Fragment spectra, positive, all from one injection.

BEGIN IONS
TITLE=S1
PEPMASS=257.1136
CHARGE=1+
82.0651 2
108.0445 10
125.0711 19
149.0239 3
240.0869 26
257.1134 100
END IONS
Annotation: [M+H]+ of C11H16N2O5; best candidate, uncertain: 1-(beta-Ribofuranosyl)-1,4-dihydronicotinamide, NC(=O)C1=CN(C2OC(CO)C(O)C2O)C=CC1. (p = 0.59). tR 270 s. CE 30.
Peak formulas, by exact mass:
82.0651: C5H8N+
108.0445: C6H6NO+
125.0711: C6H9N2O+
149.0239: C8H5O3+
240.0869: C11H14NO5+
257.1134: precursor
Ranked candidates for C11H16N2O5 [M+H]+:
1-(beta-Ribofuranosyl)-1,4-dihydronicotinamide, NC(=O)C1=CN(C2OC(CO)C(O)C2O)C=CC1, p=0.59
NC(=O)C1=CN(C2(O)COC(CO)C2O)C=CC1, p=0.03
other, p=0.38

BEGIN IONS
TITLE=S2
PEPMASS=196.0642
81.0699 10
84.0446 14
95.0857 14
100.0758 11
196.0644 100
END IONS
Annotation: Likely MES, O=S(=O)(O)CCN1CCOCC1 (C6H13NO4S, [M+H]+). (p = 0.75) The spectrum may be mixed. tR 270 s. CE 30.
Peak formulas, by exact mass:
81.0699: C6H9+
84.0446: C4H6NO+
100.0758: C5H10NO+ methylene-morpholinium
196.0644: precursor
Ranked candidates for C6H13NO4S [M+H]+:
MES, O=S(=O)(O)CCN1CCOCC1, p=0.75
other, p=0.25

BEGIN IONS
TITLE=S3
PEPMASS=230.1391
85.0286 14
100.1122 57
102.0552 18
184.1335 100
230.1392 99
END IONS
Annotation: [M+H]+ of C11H19NO4; best candidate, uncertain: 2-(cyclohexylamino)pentanedioic acid, O=C(O)CCC(NC1CCCCC1)C(=O)O. (p = 0.61). tR 272 s. CE 30.
Peak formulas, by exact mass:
85.0286: C4H5O2+
100.1122: C6H14N+
102.0552: C4H8NO2+
184.1335: C10H18NO2+
230.1392: precursor
Ranked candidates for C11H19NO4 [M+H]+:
2-(cyclohexylamino)pentanedioic acid, O=C(O)CCC(NC1CCCCC1)C(=O)O, p=0.61
other, p=0.39

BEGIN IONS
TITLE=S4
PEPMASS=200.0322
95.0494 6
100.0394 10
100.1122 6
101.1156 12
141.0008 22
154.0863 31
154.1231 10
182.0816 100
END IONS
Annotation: The ion is C6H11KNO4+. This ion alone may not settle the call. Some main peaks are unassigned, so the spectrum may be mixed. tR 272 s. CE 30.

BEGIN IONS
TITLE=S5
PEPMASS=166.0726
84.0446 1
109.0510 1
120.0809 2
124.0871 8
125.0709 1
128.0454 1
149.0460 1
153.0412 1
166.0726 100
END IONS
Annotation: Best ion formula, uncertain: C6H8N5O+. tR 275 s. CE 30.

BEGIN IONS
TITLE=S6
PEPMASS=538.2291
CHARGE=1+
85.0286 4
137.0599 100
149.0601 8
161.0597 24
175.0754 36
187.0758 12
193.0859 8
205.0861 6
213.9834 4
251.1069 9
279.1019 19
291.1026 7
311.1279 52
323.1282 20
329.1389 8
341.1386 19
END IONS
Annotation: Tentatively COc1cc(C2Oc3c(OC)cc(C=CCO)cc3C2COC2OC(CO)C(O)C(O)C2O)ccc1O or a related isomer (C26H32O11, [M+NH4]+). (p = 0.51). tR 275 s. CE 30.
Peak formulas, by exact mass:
85.0286: C4H5O2+
137.0599: C8H9O2+
149.0601: C9H9O2+
161.0597: C10H9O2+
175.0754: C11H11O2+
187.0758: C12H11O2+
193.0859: C11H13O3+
205.0861: C12H13O3+
213.9834: C3H4NO10+
251.1069: C17H15O2+
279.1019: C18H15O3+
291.1026: C19H15O3+
311.1279: C19H19O4+
329.1389: C19H21O5+
341.1386: C20H21O5+
Ranked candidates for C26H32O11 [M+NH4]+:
Dehydrodiconiferyl alcohol 4-O-beta-D-glucopyranoside, COc1cc(C2Oc3c(OC)cc(C=CCO)cc3C2CO)ccc1OC1OC(CO)C(O)C(O)C1O, p=0.30
COc1cc(C2Oc3c(OC)cc(C=CCO)cc3C2COC2OC(CO)C(O)C(O)C2O)ccc1O, p=0.05
COc1cc(C2Oc3c(OC)cc(C=CCOC4OC(CO)C(O)C(O)C4O)cc3C2CO)ccc1O, p=0.05
other, p=0.60

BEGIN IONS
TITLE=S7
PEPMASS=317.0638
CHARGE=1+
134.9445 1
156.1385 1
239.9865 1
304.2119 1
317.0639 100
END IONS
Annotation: The ion is C11H18KO8+. This ion alone may not settle the call. tR 276 s. CE 30.

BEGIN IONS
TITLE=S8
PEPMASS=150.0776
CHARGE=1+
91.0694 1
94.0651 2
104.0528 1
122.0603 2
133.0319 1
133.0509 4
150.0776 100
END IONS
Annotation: Ion C6H8N5+, likely [M+H]+ of C6H7N5; structure open. tR 277 s. CE 30.

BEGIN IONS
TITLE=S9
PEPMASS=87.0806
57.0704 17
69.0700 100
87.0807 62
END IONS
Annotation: Ion C5H11O+, likely [M+H]+ of C5H10O; structure open. (p = 0.87). tR 278 s. CE 30.
Peak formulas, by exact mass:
57.0704: C4H9+
69.0700: C5H9+
87.0807: precursor
Ranked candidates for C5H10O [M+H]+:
Isoprenol, C=C(C)CCO, p=0.10
Pentanal, CCCCC=O, p=0.07
2-methylbutanal, CCC(C)C=O, p=0.05
other, p=0.78

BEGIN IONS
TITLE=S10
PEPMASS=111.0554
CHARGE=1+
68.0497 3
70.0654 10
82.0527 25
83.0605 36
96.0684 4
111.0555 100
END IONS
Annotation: Likely Imidazole-4-acetaldehyde, O=CCc1c[nH]cn1 (C5H6N2O, [M+H]+). (p = 0.72) The spectrum may be mixed. tR 279 s. CE 30.
Peak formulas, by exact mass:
68.0497: C4H6N+
83.0605: C4H7N2+
111.0555: precursor
Ranked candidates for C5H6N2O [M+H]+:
Imidazole-4-acetaldehyde, O=CCc1c[nH]cn1, p=0.72
other, p=0.28

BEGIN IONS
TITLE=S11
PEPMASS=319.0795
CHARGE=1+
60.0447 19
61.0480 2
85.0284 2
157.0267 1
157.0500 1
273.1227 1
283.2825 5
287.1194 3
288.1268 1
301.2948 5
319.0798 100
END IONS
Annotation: The ion is C11H20KO8+. This ion alone may not settle the call. tR 280 s. CE 30.

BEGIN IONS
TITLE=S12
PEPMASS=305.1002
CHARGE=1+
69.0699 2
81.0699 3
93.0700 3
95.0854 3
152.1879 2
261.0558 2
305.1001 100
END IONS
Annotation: Ion C14H18NaO6+, likely [M+Na]+ of C14H18O6; structure open. This scan alone may not settle the call. (p = 0.72). tR 280 s. CE 30.
Peak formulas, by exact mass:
69.0699: C5H9+
81.0699: C6H9+
93.0700: C7H9+
95.0854: C7H11+
305.1001: precursor

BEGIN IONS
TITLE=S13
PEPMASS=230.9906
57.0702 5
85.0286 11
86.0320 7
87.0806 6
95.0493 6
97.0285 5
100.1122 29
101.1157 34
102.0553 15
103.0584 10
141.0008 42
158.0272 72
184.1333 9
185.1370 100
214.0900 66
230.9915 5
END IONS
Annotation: Unknown. The spectrum may be mixed. tR 280 s. CE 30.

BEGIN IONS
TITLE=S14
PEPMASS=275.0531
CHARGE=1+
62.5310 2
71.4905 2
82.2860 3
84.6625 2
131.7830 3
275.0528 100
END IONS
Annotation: The ion is C9H16KO7+. This ion alone may not settle the call. tR 280 s. CE 30.

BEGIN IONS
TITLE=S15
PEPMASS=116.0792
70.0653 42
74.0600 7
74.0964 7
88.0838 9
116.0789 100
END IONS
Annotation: Losses from the precursor: CO to 88.0838. tR 284 s. CE 30.

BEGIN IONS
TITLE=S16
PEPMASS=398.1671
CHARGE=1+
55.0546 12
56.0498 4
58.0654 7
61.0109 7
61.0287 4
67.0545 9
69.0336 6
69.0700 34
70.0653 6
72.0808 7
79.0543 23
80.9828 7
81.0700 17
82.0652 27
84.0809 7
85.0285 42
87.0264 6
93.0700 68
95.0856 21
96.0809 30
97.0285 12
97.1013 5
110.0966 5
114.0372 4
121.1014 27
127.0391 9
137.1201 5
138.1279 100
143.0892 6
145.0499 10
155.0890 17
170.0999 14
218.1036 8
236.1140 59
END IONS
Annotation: Tentatively 8-methylthiooctylglucosinolate, CSCCCCCCCCC(=NO)SC1OC(CO)C(O)C(O)C1O or a related isomer (C16H31NO6S2, [M+H]+). Class: Organooxygen compounds. (p = 0.63). tR 286 s. CE 30.
Peak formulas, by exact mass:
55.0546: C4H7+
56.0498: C3H6N+
58.0654: C3H8N+
61.0109: C2H5S+
61.0287: C2H5O2+
67.0545: C5H7+
69.0336: C4H5O+
69.0700: C5H9+
70.0653: C4H8N+
72.0808: C4H10N+
79.0543: C6H7+
81.0700: C6H9+
82.0652: C5H8N+
84.0809: C5H10N+
85.0285: C4H5O2+
87.0264: C4H7S+
93.0700: C7H9+
95.0856: C7H11+
96.0809: C6H10N+
97.0285: C5H5O2+
97.1013: C7H13+
110.0966: C7H12N+
114.0372: C5H8NS+
121.1014: C9H13+
127.0391: C6H7O3+
138.1279: C9H16N+
143.0892: C8H15S+
145.0499: C6H9O4+
155.0890: C9H15S+
170.0999: C9H16NS+
218.1036: C10H20NS2+
236.1140: C10H22NOS2+
Ranked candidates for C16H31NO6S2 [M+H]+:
8-methylthiooctylglucosinolate, CSCCCCCCCCC(=NO)SC1OC(CO)C(O)C(O)C1O, p=0.32
other, p=0.68

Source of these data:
Organism: Arabidopsis thaliana
MS platform: Thermo Q Exactive HF hybrid Orbitrap
Material: plant tissue
Method: HILIC amide, positive mode
Dataset: Arabidopsis Nit1 knockout metabolomics
Repository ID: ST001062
